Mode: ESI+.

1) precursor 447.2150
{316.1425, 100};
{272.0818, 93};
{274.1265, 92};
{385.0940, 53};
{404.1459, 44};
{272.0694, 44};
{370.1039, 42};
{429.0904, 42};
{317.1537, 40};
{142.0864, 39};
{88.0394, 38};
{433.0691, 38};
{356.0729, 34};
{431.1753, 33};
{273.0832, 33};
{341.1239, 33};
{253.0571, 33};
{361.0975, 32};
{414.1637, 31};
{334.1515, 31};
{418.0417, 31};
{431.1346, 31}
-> Low-mass fragments fit 88.0394 C3H6NO2+. No formula scored well. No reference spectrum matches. tR 3.1 min.

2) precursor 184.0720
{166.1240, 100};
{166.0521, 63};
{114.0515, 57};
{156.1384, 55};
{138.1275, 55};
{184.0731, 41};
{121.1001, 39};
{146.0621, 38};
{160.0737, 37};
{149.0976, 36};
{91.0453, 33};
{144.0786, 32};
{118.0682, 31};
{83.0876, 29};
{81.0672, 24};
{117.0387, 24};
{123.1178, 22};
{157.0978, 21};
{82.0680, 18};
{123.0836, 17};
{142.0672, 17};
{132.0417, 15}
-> No formula scored well. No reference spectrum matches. tR 3.3 min.

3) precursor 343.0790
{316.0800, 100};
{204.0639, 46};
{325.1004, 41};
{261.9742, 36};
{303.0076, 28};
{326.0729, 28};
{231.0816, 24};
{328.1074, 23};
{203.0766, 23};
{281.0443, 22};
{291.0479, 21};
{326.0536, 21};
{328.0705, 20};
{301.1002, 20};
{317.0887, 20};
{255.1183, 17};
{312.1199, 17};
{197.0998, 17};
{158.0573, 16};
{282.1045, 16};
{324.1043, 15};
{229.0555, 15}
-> Mass differences fit NH3 to 326.0536. No formula scored well. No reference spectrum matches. tR 3.1 min.

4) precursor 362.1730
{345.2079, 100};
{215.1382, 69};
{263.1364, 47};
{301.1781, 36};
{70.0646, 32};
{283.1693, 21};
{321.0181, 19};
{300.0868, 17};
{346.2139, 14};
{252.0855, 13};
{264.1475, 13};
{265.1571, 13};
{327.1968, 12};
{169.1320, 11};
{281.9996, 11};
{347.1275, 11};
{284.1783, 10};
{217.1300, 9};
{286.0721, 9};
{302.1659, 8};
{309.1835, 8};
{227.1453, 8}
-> Low-mass fragments fit 70.0646 C4H8N+. No formula scored well. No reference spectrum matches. tR 3.2 min.

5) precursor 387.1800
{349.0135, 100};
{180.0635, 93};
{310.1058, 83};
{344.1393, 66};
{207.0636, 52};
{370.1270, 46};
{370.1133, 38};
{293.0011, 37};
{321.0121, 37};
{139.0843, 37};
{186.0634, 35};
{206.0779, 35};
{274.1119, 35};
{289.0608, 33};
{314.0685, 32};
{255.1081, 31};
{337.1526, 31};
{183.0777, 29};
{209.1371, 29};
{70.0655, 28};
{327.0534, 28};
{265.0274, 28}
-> Low-mass fragments fit 70.0655 C4H8N+. No formula scored well. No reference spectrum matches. tR 3.1 min.

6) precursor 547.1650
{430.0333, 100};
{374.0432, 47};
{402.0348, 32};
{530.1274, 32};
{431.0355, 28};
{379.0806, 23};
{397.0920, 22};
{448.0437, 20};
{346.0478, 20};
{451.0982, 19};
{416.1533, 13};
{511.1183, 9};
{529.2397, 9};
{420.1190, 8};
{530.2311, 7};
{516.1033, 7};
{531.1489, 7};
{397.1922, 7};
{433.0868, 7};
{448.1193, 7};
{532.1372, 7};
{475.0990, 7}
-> Ranked ion formulas (unconfirmed): C26H26F3N4O4S+ 0.15. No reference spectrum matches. tR 3.1 min.

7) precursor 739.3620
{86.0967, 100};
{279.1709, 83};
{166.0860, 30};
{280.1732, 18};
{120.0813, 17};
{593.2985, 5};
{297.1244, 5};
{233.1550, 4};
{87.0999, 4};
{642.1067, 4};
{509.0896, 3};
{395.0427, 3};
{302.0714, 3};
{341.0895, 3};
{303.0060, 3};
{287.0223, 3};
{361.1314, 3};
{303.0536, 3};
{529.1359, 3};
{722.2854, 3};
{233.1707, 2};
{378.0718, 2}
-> Low-mass fragments fit 120.0813 C8H10N+, 86.0967 C5H12N+. No formula scored well. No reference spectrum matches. tR 3.2 min.

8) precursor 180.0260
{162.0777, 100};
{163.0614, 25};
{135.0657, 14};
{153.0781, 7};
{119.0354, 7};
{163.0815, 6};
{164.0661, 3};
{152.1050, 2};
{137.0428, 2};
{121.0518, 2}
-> Low-mass fragments fit 119.0354 C5H3N4+. No formula scored well. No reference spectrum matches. tR 3.1 min.

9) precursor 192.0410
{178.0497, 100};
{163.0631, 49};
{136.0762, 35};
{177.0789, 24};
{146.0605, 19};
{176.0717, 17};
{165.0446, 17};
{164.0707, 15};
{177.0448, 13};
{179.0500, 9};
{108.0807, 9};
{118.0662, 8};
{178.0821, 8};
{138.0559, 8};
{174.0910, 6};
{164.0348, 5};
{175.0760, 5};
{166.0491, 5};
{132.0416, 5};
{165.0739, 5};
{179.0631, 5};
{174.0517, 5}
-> Low-mass fragments fit 108.0807 C7H10N+. No formula scored well. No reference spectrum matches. tR 3.5 min.

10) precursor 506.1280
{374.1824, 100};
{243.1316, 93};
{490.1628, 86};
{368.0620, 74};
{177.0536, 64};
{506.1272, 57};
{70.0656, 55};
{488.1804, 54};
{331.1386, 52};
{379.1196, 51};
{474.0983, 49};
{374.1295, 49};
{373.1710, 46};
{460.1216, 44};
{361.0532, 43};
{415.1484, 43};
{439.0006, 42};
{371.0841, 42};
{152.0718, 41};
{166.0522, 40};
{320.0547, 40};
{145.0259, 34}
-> Mass differences fit CH2O2 to 460.1216. Low-mass fragments fit 70.0656 C4H8N+. No formula scored well. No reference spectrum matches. tR 3.1 min.

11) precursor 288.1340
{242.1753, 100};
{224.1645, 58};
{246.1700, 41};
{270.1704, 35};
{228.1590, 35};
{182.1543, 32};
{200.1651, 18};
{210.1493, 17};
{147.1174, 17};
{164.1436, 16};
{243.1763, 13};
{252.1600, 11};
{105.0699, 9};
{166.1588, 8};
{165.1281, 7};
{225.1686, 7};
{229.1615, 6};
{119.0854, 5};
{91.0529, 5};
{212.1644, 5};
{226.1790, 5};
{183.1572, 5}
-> Low-mass fragments fit 166.1588 C11H20N+, 165.1281 C11H17O+, 164.1436 C11H18N+, 147.1174 C11H15+, 119.0854 C9H11+, 105.0699 C8H9+. No formula scored well. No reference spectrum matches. tR 3.5 min.

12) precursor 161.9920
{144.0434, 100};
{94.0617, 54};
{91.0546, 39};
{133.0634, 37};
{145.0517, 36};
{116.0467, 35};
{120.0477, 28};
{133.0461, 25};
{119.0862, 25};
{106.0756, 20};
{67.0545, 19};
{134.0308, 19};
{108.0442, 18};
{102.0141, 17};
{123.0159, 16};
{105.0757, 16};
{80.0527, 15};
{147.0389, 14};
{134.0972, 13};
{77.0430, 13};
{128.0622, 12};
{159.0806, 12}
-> No formula scored well. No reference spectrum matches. tR 3.5 min.

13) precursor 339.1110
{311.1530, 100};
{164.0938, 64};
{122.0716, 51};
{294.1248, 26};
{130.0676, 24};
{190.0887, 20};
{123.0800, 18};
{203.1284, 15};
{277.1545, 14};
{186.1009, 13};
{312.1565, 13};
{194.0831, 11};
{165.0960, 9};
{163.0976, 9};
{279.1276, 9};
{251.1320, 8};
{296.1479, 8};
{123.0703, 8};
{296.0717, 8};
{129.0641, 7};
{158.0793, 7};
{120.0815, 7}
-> Low-mass fragments fit 122.0716 C6H8N3+, 120.0815 C8H10N+. No formula scored well. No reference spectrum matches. tR 3.1 min.

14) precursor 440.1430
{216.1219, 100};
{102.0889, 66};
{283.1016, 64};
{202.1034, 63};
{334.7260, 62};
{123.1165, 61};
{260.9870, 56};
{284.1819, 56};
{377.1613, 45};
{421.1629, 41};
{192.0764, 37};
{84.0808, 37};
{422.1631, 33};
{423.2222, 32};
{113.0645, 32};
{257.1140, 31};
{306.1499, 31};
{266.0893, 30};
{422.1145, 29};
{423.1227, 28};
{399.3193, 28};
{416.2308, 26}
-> Low-mass fragments fit 123.1165 C9H15+, 84.0808 C5H10N+. No formula scored well. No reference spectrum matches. tR 3.1 min.

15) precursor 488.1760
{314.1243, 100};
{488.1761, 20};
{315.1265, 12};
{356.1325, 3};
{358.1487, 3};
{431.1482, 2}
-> Ranked ion formulas (unconfirmed): C25H30NO7S+ 0.33. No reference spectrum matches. tR 3.1 min.

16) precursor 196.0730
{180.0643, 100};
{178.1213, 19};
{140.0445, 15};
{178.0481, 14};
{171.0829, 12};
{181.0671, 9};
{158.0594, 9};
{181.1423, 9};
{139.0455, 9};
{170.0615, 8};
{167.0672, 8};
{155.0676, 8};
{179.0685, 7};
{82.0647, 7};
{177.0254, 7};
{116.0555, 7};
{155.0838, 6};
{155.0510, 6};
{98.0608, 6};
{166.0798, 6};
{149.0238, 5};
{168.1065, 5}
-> Low-mass fragments fit 98.0608 C5H8NO+, 82.0647 C5H8N+. No formula scored well. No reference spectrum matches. tR 3.4 min.

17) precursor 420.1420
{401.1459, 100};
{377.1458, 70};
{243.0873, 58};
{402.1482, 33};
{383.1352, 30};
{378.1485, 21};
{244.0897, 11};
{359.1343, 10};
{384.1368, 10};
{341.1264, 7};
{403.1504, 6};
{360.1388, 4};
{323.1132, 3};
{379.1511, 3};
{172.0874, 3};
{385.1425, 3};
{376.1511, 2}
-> No formula scored well. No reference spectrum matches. tR 3.4 min.

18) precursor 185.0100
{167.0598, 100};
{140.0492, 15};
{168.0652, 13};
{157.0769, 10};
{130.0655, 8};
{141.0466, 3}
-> No formula scored well. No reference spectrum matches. tR 3.3 min.

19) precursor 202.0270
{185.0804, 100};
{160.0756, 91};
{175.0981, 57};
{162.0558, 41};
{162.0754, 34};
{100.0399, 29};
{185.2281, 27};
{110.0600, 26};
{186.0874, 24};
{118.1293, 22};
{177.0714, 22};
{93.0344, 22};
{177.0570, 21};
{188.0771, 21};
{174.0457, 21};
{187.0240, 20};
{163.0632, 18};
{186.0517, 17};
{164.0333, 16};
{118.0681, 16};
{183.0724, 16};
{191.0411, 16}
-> Low-mass fragments fit 100.0399 C4H6NO2+, 93.0344 C6H5O+. No formula scored well. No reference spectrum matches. tR 3.2 min.

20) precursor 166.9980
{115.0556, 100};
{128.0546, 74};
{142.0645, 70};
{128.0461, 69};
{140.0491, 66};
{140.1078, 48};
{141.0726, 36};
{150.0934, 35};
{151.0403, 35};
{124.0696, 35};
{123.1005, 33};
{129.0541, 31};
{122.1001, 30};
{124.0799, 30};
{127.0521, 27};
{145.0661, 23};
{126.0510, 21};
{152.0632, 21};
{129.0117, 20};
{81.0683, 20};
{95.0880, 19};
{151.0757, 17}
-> No formula scored well. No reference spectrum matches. tR 3.3 min.

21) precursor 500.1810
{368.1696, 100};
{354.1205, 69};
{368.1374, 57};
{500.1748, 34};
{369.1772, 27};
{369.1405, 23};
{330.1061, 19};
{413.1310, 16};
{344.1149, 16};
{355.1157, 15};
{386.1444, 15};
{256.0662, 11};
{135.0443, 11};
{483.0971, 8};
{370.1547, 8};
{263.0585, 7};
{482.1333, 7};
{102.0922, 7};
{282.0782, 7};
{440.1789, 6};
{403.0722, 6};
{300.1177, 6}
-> Mass differences fit C5H8O4 to 368.1374. Low-mass fragments fit 102.0922 C5H12NO+. No formula scored well. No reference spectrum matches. tR 3.4 min.

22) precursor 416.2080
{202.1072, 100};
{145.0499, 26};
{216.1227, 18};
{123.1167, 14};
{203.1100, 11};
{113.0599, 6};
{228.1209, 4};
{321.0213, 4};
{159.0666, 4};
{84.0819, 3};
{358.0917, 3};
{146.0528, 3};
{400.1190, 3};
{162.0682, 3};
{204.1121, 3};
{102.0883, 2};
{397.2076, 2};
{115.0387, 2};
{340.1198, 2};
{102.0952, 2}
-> Low-mass fragments fit 123.1167 C9H15+, 113.0599 C6H9O2+. No formula scored well. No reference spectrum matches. tR 3.2 min.

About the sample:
Organism: Lecanicillium psalliotae
Instrument: Xevo TQ MS
Study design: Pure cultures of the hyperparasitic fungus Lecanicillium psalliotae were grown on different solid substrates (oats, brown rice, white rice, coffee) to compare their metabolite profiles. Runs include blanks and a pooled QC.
Medium: brown rice
Strain: H35
Study: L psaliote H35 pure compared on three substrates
Tags: Hyperparasite fungi
Repository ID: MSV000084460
